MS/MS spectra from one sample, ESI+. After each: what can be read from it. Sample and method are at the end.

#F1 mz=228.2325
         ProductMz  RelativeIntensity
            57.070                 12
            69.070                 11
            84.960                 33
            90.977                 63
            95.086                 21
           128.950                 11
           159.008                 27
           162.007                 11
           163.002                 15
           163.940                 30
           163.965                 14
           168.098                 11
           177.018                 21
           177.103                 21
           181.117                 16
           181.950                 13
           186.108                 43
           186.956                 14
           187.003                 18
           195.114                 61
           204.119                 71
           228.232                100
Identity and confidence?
Ion formula probably C14H30NO+. The call may need more than this one scan. Much of the strong signal is not assigned to this ion. tR 4.4 min.

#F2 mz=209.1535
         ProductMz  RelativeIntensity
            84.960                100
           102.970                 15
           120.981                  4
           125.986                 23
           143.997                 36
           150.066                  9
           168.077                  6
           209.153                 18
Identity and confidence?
Ion formula probably C13H21O2+. Another ion of the same compound would help confirm this. Much of the strong signal is not assigned to this ion. tR 4.4 min.

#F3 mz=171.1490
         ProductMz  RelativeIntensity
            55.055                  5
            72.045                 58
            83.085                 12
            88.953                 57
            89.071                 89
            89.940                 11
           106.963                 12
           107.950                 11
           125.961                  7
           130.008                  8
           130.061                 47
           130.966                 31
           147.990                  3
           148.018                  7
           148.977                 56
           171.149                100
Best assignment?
C9H19N2O+; most likely C9H18N2O as [M+H]+. No structure assigned. tR 4.4 min.

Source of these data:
Mass spectrometer: Q Exactive
Method: C18 UHPLC, Q Exactive, positive mode
Run type: blank
Project: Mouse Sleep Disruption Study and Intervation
